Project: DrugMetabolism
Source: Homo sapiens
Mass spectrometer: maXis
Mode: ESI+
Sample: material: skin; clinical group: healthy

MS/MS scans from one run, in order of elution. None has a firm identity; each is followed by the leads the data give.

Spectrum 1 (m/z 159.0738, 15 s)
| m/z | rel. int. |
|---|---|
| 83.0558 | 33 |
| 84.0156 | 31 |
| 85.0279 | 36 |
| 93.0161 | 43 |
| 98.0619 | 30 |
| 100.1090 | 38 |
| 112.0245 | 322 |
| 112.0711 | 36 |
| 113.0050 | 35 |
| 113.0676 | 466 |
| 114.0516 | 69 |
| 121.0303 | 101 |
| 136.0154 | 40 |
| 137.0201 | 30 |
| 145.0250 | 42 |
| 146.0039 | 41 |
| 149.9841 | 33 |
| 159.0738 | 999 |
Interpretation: Neutral losses: CH3NO to 114.0516, CH2O2 to 113.0676.

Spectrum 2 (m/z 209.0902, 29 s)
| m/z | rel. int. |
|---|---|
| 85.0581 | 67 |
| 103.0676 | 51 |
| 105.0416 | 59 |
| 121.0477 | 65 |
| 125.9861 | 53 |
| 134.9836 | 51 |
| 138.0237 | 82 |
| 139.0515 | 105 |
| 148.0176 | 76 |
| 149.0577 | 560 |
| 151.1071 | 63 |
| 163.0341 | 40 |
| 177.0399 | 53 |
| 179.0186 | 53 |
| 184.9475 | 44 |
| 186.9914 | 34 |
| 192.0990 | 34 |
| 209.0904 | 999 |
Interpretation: C10H13N2O3+; most likely C10H12N2O3 as [M+H]+. No structure assigned. This scan alone may not settle the call.
Structure candidates for C10H12N2O3 [M+H]+, most likely first: 2,3-dihydro-1,4-benzodioxin-6-ylmethylurea, NC(=O)NCc1ccc2c(c1)OCCO2 0.12; other 0.88

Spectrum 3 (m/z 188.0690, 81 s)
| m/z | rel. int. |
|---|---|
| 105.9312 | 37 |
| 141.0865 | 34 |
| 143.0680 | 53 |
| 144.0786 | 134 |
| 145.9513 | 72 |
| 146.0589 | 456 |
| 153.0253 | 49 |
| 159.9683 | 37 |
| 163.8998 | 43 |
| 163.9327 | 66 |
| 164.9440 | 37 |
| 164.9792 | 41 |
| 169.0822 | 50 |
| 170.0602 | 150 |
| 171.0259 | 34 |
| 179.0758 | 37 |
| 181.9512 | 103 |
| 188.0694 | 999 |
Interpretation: Neutral losses: C2H2O to 146.0589, CO2 to 144.0786. Best ion formula, uncertain: C11H10NO2+.

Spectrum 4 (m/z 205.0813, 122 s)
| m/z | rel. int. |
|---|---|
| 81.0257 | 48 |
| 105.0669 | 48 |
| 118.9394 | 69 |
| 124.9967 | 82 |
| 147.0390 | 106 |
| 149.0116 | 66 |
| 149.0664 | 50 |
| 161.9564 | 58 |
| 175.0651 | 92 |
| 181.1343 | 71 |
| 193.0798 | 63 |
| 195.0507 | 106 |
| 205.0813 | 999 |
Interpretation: Best ion formula, uncertain: C10H14NaO3+. This scan alone may not settle the call.

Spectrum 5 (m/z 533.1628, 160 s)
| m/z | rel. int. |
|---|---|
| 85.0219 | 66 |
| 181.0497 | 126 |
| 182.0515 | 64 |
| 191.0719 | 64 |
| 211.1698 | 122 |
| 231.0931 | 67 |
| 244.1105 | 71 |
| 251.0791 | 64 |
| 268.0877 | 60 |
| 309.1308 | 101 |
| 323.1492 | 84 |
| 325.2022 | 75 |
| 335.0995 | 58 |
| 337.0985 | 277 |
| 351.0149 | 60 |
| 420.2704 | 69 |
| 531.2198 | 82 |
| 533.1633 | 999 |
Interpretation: Best ion formula, uncertain: C24H30NaO12+. Another ion of the same compound would help confirm this.

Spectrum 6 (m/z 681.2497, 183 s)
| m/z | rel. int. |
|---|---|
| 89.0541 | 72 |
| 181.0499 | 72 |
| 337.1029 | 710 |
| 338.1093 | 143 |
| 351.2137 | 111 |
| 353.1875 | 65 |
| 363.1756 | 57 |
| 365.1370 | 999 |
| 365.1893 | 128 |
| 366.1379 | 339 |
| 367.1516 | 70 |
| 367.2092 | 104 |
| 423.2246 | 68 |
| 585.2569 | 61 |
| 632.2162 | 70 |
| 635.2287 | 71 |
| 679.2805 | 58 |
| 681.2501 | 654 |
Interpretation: C34H42NaO13+; most likely C34H42O13 as [M+Na]+. No structure assigned. Another ion of the same compound would help confirm this.

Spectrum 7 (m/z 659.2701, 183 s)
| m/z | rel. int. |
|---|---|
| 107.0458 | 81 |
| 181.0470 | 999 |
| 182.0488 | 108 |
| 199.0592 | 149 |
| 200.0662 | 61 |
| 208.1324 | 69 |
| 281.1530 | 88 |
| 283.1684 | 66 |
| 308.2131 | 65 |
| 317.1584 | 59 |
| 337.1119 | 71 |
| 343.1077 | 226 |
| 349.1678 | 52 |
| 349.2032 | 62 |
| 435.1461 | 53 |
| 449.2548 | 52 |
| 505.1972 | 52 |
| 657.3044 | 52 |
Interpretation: Best ion formula, uncertain: C34H43O13+.

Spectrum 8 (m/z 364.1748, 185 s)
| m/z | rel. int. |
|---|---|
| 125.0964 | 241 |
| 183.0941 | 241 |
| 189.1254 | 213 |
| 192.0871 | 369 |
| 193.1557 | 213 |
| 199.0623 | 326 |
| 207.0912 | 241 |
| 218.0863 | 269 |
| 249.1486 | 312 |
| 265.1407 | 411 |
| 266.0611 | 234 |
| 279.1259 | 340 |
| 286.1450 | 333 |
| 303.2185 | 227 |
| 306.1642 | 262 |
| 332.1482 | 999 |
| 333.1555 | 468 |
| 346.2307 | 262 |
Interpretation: Neutral losses: CH4O to 332.1482. Best ion formula, uncertain: C19H26NO6+. This scan alone may not settle the call.

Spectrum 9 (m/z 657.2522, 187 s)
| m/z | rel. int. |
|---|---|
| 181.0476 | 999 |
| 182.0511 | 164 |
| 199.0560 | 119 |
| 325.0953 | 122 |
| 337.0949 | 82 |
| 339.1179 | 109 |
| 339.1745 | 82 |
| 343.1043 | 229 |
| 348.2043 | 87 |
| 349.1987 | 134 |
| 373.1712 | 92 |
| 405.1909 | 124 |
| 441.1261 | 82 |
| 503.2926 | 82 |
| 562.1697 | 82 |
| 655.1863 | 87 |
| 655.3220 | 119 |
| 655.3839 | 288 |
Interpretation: Best ion formula, uncertain: C34H41O13+. This scan alone may not settle the call.

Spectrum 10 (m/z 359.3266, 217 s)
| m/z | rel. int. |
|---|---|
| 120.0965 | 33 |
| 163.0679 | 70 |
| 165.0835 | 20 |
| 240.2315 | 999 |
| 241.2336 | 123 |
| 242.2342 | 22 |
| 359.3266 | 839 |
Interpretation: [M]+ of C20H43N2O3; a weak lead is CCCCCCCCCCCC(=O)NCCC[N+](C)(C)CC(O)CO or something close to it. Class: Fatty Acyls. This scan alone may not settle the call.
Structure candidates for C20H43N2O3 [M]+, most likely first: CCCCCCCCCCCC(=O)NCCC[N+](C)(C)CC(O)CO 0.69; other 0.31

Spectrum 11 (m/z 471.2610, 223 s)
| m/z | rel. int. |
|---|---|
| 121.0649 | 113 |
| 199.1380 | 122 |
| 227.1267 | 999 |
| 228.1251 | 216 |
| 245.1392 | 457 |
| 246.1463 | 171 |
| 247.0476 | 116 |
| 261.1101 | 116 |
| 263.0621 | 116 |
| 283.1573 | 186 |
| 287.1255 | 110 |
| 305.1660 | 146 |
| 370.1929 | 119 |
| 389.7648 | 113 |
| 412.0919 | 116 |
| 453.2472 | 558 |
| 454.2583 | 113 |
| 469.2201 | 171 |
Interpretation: Neutral losses: H2O to 453.2472. Tentative formulas, best first: C25H35N4O5+, score 0.18.

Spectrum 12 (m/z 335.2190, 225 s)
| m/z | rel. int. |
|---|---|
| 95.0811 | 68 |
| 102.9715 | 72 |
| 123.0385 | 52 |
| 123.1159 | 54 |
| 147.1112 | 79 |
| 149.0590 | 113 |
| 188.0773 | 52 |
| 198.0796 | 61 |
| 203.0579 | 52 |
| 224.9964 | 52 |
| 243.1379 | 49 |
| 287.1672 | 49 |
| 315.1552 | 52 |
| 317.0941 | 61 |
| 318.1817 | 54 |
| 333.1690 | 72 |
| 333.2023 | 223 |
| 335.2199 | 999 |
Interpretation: Best ion formula, uncertain: C20H31O4+. This scan alone may not settle the call.

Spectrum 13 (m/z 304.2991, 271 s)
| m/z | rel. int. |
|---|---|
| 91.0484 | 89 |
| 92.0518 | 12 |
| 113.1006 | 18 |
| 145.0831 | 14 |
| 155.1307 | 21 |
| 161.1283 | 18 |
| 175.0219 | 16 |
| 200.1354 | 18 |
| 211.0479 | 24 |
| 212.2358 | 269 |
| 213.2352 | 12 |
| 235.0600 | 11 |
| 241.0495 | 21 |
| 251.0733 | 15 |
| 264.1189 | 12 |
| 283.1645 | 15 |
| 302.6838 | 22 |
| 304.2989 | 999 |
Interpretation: Ion formula C21H38N+; adduct and structure open. Class: Benzene and substituted derivatives. This scan alone may not settle the call.

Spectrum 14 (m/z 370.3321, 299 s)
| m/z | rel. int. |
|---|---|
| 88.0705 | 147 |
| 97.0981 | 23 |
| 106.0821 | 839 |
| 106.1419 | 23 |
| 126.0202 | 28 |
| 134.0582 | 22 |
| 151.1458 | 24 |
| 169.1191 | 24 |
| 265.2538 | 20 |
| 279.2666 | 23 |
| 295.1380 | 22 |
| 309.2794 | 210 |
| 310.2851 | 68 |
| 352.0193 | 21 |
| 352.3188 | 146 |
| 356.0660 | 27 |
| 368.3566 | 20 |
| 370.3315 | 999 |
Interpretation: Neutral losses: H2O to 352.3188. Ion formula C22H44NO3+; adduct and structure open. This scan alone may not settle the call.

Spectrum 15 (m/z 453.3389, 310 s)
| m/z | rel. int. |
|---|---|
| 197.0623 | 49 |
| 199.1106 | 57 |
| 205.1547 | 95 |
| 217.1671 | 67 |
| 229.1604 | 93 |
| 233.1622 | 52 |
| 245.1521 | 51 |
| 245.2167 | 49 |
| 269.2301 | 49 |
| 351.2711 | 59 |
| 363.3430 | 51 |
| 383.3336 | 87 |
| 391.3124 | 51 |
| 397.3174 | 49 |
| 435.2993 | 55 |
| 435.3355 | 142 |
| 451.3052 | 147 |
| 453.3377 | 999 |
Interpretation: Best ion formula, uncertain: C30H45O3+. This scan alone may not settle the call.

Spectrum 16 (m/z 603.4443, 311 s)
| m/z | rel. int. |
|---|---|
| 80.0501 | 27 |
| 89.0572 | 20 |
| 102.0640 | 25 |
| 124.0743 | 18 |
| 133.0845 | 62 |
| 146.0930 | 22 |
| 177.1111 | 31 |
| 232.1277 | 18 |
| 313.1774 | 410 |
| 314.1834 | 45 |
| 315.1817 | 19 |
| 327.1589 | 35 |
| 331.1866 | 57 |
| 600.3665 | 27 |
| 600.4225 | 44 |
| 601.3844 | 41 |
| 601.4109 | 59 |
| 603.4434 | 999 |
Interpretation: Low-mass fragments fit 102.0640 C3H8N3O+, 80.0501 C5H6N+.

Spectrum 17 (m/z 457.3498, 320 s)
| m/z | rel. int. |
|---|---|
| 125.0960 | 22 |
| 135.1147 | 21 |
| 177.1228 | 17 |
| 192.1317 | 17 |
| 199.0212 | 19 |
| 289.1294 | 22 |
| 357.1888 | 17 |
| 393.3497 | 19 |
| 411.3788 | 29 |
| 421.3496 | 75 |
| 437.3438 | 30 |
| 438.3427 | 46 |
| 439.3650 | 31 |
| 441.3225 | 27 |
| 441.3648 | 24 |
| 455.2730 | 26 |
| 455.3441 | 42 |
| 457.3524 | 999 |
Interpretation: Neutral losses: HF to 437.3438.

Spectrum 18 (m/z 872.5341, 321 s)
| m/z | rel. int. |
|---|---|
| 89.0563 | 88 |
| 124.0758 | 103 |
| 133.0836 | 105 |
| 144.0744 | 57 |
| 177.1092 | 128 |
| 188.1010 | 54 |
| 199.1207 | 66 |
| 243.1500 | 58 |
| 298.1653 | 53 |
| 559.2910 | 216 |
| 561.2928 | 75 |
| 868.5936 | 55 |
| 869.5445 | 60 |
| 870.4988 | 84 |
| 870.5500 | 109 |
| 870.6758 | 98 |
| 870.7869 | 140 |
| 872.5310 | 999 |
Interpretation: Best ion formula, uncertain: C38H82NO20+. This scan alone may not settle the call.

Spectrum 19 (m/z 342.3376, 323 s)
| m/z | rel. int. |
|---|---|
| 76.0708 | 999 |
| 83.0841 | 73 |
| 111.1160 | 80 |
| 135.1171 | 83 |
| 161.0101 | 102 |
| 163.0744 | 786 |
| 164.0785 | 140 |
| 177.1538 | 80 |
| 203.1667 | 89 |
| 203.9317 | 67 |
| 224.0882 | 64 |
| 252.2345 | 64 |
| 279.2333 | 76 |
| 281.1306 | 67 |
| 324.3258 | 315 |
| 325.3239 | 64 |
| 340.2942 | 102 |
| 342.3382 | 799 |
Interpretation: Neutral losses: H2O to 324.3258. C21H44NO2+; most likely C21H43NO2 as [M+H]+. No structure assigned.

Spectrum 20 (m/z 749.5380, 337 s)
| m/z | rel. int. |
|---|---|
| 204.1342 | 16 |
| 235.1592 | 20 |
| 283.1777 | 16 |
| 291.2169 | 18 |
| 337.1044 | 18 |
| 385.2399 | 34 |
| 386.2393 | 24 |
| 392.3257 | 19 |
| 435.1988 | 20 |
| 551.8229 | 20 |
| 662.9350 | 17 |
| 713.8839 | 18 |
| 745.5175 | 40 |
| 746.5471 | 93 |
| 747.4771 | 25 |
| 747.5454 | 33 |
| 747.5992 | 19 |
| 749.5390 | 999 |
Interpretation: Ion formula C38H78NaO12+; adduct and structure open. Another ion of the same compound would help confirm this.

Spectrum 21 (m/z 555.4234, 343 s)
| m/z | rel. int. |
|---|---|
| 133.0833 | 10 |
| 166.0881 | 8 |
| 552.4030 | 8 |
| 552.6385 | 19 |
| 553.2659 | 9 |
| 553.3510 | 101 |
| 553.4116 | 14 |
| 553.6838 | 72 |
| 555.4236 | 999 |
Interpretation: Best ion formula, uncertain: C30H60NaO7+. Another ion of the same compound would help confirm this.

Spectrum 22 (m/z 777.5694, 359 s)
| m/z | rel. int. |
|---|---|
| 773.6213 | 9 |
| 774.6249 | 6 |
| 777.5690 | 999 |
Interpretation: Ion formula C40H82NaO12+; adduct and structure open. Another ion of the same compound would help confirm this.

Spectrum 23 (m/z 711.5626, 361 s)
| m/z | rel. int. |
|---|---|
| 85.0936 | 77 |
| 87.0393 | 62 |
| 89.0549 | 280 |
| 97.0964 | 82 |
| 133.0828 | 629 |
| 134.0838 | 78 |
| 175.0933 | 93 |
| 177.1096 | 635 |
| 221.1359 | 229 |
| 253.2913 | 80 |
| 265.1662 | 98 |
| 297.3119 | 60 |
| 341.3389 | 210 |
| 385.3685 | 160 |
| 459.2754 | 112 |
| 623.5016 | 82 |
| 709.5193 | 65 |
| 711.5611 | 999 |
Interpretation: C38H79O11+; most likely C38H78O11 as [M+H]+. No structure assigned. Class: Organooxygen compounds.
Structure candidates for C38H78O11 [M+H]+, most likely first: CCCCCCCCCCCCCCCCCCOCCOCCOCCOCCOCCOCCOCCOCCOCCOCCO 0.44; other 0.56

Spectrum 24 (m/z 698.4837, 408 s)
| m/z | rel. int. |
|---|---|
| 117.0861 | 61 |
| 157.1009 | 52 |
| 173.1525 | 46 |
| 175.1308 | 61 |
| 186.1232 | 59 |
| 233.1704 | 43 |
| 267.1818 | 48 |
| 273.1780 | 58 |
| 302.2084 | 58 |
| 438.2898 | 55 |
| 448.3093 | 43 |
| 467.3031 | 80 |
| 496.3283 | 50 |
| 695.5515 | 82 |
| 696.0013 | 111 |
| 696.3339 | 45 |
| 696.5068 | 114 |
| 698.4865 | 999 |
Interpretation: Low-mass fragments fit 157.1009 C12H13+.

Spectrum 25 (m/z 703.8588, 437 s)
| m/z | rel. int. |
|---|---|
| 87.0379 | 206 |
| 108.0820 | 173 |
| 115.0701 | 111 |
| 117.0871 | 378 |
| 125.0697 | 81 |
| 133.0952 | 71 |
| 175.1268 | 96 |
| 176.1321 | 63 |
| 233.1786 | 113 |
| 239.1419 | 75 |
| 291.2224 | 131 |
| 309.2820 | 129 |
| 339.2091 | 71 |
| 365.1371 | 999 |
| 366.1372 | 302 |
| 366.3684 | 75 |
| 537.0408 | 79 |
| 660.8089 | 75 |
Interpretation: Low-mass fragments fit 133.0952 C5H13N2O2+, 108.0820 C7H10N+.
